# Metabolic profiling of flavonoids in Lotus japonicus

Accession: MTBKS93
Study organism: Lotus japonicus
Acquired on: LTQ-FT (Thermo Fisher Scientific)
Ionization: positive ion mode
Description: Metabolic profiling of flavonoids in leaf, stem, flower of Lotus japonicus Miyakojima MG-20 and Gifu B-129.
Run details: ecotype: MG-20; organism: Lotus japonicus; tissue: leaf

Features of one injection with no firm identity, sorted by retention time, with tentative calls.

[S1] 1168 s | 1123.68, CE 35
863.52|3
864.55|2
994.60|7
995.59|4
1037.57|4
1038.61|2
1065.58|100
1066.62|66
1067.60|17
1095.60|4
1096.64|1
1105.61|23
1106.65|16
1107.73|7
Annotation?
Best ion formula, uncertain: C60H92N8NaO11+. The call may need more than this one scan.

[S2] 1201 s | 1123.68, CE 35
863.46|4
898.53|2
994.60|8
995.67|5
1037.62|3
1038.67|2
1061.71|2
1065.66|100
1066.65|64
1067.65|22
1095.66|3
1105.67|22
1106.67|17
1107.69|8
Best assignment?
Best ion formula, uncertain: C60H92N8NaO11+. The call may need more than this one scan. (p = 0.65).
Candidates for C60H92N8O11 [M+Na]+, with the chance of each: Aureobasidin A, CCC(C)C1NC(=O)C2CCCN2C(=O)C(Cc2ccccc2)N(C)C(=O)C(Cc2ccccc2)NC(=O)C(C(C)C)N(C)C(=O)C(C(C)CC)OC(=O)C(C(C)(C)O)N(C)C(=O)C(CC(C)C)NC(=O)C(C(C)C)N(C)C1=O (40%) | none of these (60%)

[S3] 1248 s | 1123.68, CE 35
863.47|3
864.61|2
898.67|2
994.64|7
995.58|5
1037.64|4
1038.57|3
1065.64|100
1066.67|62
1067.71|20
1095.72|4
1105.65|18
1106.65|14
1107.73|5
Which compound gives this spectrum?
Best ion formula, uncertain: C60H92N8NaO11+. The call may need more than this one scan.

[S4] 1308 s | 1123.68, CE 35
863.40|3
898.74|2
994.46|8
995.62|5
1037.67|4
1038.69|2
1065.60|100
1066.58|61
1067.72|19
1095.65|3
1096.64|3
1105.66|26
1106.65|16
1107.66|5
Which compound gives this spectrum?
Best ion formula, uncertain: C60H92N8NaO11+. The call may need more than this one scan.

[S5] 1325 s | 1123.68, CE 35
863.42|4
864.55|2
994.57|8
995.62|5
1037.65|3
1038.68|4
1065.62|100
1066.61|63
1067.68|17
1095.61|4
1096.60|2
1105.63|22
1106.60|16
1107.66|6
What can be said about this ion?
Best ion formula, uncertain: C60H92N8NaO11+. The call may need more than this one scan.

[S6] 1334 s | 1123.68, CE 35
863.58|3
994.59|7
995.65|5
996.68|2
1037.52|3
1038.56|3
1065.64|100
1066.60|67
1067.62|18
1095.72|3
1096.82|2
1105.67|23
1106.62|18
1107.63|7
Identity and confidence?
Best ion formula, uncertain: C60H92N8NaO11+. The call may need more than this one scan.

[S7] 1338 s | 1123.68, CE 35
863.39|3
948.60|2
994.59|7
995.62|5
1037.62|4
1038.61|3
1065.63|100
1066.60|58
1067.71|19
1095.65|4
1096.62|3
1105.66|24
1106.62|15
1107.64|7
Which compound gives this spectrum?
Best ion formula, uncertain: C60H92N8NaO11+. The call may need more than this one scan.

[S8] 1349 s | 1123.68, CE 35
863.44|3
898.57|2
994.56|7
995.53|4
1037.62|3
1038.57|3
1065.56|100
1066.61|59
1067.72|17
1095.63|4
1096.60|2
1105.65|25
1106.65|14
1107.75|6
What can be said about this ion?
Best ion formula, uncertain: C60H92N8NaO11+. The call may need more than this one scan.

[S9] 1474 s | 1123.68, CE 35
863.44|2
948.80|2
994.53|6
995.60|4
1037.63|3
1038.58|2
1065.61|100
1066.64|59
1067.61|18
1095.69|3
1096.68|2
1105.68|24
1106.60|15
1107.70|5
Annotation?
Best ion formula, uncertain: C60H92N8NaO11+. The call may need more than this one scan.

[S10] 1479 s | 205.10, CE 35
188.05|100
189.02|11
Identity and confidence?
The ion is C11H13N2O2+. This scan alone may not settle the call.

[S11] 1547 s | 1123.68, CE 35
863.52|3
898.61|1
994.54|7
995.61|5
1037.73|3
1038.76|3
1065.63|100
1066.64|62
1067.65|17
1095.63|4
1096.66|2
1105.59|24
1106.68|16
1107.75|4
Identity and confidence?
Best ion formula, uncertain: C60H92N8NaO11+. The call may need more than this one scan. (p = 0.60).
Candidates for C60H92N8O11 [M+Na]+, with the chance of each: Aureobasidin A, CCC(C)C1NC(=O)C2CCCN2C(=O)C(Cc2ccccc2)N(C)C(=O)C(Cc2ccccc2)NC(=O)C(C(C)C)N(C)C(=O)C(C(C)CC)OC(=O)C(C(C)(C)O)N(C)C(=O)C(CC(C)C)NC(=O)C(C(C)C)N(C)C1=O (30%) | none of these (70%)

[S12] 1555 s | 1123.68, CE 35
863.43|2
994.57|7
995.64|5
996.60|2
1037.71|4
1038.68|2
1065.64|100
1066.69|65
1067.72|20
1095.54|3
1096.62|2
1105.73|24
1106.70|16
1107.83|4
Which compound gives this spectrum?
Best ion formula, uncertain: C60H92N8NaO11+. The call may need more than this one scan.

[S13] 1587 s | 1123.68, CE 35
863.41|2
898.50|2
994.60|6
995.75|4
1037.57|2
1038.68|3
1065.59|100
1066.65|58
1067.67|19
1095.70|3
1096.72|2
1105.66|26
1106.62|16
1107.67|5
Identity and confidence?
Best ion formula, uncertain: C60H92N8NaO11+. The call may need more than this one scan.

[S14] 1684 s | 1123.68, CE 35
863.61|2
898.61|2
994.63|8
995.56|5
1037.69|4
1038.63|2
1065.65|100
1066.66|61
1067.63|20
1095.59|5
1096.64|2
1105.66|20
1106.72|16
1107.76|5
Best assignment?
Best ion formula, uncertain: C60H92N8NaO11+. The call may need more than this one scan.

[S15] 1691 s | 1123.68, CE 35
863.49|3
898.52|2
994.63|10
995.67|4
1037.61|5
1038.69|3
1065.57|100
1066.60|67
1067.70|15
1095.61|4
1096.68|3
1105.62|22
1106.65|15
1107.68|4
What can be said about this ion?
Best ion formula, uncertain: C60H92N8NaO11+. The call may need more than this one scan.

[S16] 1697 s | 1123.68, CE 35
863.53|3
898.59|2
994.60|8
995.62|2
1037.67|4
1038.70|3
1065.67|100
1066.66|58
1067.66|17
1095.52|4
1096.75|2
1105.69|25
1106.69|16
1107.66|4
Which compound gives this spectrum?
Best ion formula, uncertain: C60H92N8NaO11+. The call may need more than this one scan.

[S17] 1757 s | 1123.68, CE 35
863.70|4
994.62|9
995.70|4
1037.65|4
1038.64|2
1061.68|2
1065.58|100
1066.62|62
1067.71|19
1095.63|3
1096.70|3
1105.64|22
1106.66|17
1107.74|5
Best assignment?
Best ion formula, uncertain: C60H92N8NaO11+. The call may need more than this one scan.

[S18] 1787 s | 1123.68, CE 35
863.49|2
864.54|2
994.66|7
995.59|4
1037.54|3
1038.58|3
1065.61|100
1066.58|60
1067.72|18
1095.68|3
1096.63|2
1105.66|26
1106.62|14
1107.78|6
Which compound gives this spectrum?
Best ion formula, uncertain: C60H92N8NaO11+. The call may need more than this one scan.

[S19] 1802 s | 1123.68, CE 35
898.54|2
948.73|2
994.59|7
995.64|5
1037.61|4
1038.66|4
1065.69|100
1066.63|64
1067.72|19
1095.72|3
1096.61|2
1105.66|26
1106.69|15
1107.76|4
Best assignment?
Best ion formula, uncertain: C60H92N8NaO11+. The call may need more than this one scan.

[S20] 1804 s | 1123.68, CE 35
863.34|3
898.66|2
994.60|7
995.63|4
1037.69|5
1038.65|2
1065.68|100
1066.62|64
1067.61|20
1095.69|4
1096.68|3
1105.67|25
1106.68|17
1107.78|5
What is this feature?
Best ion formula, uncertain: C60H92N8NaO11+. The call may need more than this one scan. (p = 0.65).
Candidates for C60H92N8O11 [M+Na]+, with the chance of each: Aureobasidin A, CCC(C)C1NC(=O)C2CCCN2C(=O)C(Cc2ccccc2)N(C)C(=O)C(Cc2ccccc2)NC(=O)C(C(C)C)N(C)C(=O)C(C(C)CC)OC(=O)C(C(C)(C)O)N(C)C(=O)C(CC(C)C)NC(=O)C(C(C)C)N(C)C1=O (46%) | none of these (54%)

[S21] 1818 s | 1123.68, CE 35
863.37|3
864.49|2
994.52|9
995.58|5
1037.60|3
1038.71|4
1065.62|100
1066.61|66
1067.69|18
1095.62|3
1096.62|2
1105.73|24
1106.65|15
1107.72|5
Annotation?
Best ion formula, uncertain: C60H92N8NaO11+. The call may need more than this one scan. (p = 0.68).
Candidates for C60H92N8O11 [M+Na]+, with the chance of each: Aureobasidin A, CCC(C)C1NC(=O)C2CCCN2C(=O)C(Cc2ccccc2)N(C)C(=O)C(Cc2ccccc2)NC(=O)C(C(C)C)N(C)C(=O)C(C(C)CC)OC(=O)C(C(C)(C)O)N(C)C(=O)C(CC(C)C)NC(=O)C(C(C)C)N(C)C1=O (46%) | none of these (54%)

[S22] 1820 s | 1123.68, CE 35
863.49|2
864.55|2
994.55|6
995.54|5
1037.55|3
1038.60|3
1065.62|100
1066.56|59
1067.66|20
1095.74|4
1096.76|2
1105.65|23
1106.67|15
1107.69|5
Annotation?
Best ion formula, uncertain: C60H92N8NaO11+. The call may need more than this one scan. (p = 0.62).
Candidates for C60H92N8O11 [M+Na]+, with the chance of each: Aureobasidin A, CCC(C)C1NC(=O)C2CCCN2C(=O)C(Cc2ccccc2)N(C)C(=O)C(Cc2ccccc2)NC(=O)C(C(C)C)N(C)C(=O)C(C(C)CC)OC(=O)C(C(C)(C)O)N(C)C(=O)C(CC(C)C)NC(=O)C(C(C)C)N(C)C1=O (30%) | none of these (70%)

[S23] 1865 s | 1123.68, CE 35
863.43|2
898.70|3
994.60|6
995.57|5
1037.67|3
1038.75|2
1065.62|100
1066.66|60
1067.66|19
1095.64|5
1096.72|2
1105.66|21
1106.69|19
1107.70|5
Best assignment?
Best ion formula, uncertain: C60H92N8NaO11+. The call may need more than this one scan. (p = 0.68).
Candidates for C60H92N8O11 [M+Na]+, with the chance of each: Aureobasidin A, CCC(C)C1NC(=O)C2CCCN2C(=O)C(Cc2ccccc2)N(C)C(=O)C(Cc2ccccc2)NC(=O)C(C(C)C)N(C)C(=O)C(C(C)CC)OC(=O)C(C(C)(C)O)N(C)C(=O)C(CC(C)C)NC(=O)C(C(C)C)N(C)C1=O (46%) | none of these (54%)

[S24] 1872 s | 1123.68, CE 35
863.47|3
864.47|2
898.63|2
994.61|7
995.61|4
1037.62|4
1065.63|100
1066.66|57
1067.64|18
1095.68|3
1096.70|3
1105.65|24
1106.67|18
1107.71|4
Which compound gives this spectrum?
Best ion formula, uncertain: C60H92N8NaO11+. The call may need more than this one scan. (p = 0.60).
Candidates for C60H92N8O11 [M+Na]+, with the chance of each: Aureobasidin A, CCC(C)C1NC(=O)C2CCCN2C(=O)C(Cc2ccccc2)N(C)C(=O)C(Cc2ccccc2)NC(=O)C(C(C)C)N(C)C(=O)C(C(C)CC)OC(=O)C(C(C)(C)O)N(C)C(=O)C(CC(C)C)NC(=O)C(C(C)C)N(C)C1=O (30%) | none of these (70%)

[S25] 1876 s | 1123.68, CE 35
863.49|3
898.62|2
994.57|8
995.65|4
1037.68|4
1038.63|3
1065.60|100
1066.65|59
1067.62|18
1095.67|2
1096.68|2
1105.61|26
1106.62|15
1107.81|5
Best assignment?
Best ion formula, uncertain: C60H92N8NaO11+. The call may need more than this one scan.

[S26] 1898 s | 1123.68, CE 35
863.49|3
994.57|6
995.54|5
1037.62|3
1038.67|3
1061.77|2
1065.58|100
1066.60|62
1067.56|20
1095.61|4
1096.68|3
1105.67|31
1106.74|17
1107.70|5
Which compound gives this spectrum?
Best ion formula, uncertain: C60H92N8NaO11+. The call may need more than this one scan.

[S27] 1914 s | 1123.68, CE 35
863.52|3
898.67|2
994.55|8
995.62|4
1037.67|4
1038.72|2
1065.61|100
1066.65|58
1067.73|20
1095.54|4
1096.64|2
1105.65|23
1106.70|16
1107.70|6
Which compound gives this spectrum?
Best ion formula, uncertain: C60H92N8NaO11+. The call may need more than this one scan.

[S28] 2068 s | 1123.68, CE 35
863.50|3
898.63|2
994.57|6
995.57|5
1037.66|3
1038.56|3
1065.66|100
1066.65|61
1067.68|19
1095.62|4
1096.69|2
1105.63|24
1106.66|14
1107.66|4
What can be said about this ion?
Best ion formula, uncertain: C60H92N8NaO11+. The call may need more than this one scan.

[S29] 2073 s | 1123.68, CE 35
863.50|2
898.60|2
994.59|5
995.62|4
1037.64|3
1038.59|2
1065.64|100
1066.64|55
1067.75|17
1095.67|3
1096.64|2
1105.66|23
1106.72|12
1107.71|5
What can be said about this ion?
Best ion formula, uncertain: C60H92N8NaO11+. The call may need more than this one scan.
